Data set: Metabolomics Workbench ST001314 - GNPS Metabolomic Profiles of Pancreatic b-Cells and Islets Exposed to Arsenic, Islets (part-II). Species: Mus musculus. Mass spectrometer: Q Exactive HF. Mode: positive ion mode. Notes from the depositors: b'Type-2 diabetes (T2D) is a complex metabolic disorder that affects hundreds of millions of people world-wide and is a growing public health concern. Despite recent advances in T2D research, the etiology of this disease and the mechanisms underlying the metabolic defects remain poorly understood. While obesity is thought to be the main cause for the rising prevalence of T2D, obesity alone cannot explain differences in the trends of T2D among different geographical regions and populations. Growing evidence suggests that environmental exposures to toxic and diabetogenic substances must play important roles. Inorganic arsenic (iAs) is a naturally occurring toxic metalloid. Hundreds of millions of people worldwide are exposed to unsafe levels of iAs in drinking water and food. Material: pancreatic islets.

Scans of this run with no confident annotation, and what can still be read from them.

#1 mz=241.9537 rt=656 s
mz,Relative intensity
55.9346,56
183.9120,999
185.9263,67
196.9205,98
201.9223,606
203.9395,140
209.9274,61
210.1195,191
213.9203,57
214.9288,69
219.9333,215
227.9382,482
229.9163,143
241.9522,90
Likely inorganic or metal-containing ion. Estimated probability 0.80.

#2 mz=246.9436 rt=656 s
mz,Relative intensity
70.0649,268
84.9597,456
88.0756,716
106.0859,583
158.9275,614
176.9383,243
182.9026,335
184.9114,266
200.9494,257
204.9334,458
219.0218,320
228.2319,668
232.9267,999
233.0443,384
Likely inorganic or metal-containing ion. This scan alone may not settle the call. Estimated probability 0.78.

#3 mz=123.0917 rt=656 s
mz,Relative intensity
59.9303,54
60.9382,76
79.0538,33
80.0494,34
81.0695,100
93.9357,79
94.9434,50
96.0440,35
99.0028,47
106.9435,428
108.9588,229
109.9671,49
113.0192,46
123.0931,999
Not annotated.

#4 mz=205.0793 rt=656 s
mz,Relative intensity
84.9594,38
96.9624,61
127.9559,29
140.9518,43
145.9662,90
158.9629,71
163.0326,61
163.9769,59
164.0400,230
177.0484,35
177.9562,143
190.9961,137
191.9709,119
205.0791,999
Tentative composition C11H13N2S+. The call may need more than this one scan.

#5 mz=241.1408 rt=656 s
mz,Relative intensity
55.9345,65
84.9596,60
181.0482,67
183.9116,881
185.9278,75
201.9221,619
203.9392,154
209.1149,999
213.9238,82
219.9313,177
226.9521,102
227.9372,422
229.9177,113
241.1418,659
Likely inorganic or metal-containing ion. Estimated probability 0.80.

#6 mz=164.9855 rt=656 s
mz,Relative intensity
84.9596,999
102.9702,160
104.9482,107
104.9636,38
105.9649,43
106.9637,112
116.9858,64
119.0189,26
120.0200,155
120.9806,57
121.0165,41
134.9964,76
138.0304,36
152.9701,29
Likely inorganic or metal-containing ion. Estimated probability 0.80.

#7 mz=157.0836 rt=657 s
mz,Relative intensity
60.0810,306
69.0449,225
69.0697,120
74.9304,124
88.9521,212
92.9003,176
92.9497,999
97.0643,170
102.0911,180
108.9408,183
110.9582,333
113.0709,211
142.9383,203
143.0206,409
Tentative composition C6H14NaO3+. The call may need more than this one scan.

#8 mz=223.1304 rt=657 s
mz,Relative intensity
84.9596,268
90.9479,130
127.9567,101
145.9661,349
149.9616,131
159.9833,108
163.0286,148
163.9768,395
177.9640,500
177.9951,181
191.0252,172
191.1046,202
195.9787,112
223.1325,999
Mass differences fit CH4O to 191.1046.
